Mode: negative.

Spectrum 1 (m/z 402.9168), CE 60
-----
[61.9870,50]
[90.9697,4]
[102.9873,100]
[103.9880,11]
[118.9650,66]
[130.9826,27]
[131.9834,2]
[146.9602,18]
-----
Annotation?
Likely inorganic or metal-containing ion. Estimated probability 0.80. Elutes at 1.0 min.

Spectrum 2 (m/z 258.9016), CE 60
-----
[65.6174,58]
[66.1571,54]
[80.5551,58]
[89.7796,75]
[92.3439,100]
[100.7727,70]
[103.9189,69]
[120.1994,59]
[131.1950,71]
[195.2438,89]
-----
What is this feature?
Likely inorganic or metal-containing ion. This scan alone may not settle the call. Estimated probability 0.78. Elutes at 0.9 min.

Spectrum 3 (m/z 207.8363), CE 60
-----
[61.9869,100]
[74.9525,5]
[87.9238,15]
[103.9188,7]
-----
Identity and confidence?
Likely inorganic or metal-containing ion. Estimated probability 0.80. The spectrum may be mixed. Elutes at 0.8 min.

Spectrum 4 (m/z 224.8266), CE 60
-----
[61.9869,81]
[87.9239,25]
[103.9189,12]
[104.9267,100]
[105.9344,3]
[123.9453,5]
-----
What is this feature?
Likely inorganic or metal-containing ion. Estimated probability 0.80. Elutes at 0.8 min.

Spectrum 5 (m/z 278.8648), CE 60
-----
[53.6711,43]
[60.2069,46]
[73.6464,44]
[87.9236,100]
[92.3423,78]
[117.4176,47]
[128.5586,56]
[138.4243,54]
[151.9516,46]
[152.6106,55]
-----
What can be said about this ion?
Likely inorganic or metal-containing ion. This scan alone may not settle the call. Estimated probability 0.78. Elutes at 0.9 min.

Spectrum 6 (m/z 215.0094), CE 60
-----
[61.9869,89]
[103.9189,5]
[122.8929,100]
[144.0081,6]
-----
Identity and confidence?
Likely inorganic or metal-containing ion. Estimated probability 0.80. Elutes at 0.9 min.

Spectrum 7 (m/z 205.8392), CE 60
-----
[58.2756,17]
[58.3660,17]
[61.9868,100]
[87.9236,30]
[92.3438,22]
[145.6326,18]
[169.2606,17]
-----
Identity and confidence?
Likely inorganic or metal-containing ion. This scan alone may not settle the call. Estimated probability 0.78. Elutes at 0.8 min.

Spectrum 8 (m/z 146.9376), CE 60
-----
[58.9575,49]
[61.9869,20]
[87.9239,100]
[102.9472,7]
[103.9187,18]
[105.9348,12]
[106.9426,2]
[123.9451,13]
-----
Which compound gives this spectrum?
Likely inorganic or metal-containing ion. Estimated probability 0.80. Elutes at 0.9 min.

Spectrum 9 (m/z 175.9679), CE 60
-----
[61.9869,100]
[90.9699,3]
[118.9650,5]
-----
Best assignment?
Likely inorganic or metal-containing ion. Estimated probability 0.80. Elutes at 1.0 min.

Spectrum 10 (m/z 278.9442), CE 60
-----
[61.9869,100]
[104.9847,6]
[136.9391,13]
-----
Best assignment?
Likely inorganic or metal-containing ion. Estimated probability 0.80. Elutes at 1.0 min.

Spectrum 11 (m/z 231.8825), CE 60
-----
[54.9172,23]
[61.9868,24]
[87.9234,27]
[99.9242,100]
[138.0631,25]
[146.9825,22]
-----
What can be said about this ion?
Likely inorganic or metal-containing ion. Estimated probability 0.65. Elutes at 0.9 min.

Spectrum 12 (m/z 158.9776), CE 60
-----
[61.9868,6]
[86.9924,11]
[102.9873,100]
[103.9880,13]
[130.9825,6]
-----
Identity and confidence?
Likely inorganic or metal-containing ion. Estimated probability 0.80. Elutes at 1.0 min.

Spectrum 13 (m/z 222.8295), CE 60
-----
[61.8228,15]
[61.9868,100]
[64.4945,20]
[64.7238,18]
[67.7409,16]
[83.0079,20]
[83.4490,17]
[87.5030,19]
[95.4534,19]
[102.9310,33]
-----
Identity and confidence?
Likely inorganic or metal-containing ion. This scan alone may not settle the call. Estimated probability 0.78. Elutes at 0.8 min.

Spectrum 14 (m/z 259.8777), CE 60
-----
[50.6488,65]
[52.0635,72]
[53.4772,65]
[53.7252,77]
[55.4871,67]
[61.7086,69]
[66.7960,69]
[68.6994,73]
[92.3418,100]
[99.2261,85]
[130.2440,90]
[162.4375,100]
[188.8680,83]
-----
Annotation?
Likely inorganic or metal-containing ion. This scan alone may not settle the call. Estimated probability 0.78. Elutes at 0.9 min.

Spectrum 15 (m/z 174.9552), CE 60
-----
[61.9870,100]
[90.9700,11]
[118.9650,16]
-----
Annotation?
Likely inorganic or metal-containing ion. This scan alone may not settle the call. Estimated probability 0.78. Elutes at 1.0 min.

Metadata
Species: Rattus norvegicus
Instrument: Thermo Q Exactive Orbitrap
Sample metadata: treatment: normal saline (control); health: healthy control; material: feces; sample source: normal saline; concentration: 0.90%; chromatography: Reversed phase; ACQUITY UPLC HSS T3 (100 x 2.1mm, 1.8um)
Dataset: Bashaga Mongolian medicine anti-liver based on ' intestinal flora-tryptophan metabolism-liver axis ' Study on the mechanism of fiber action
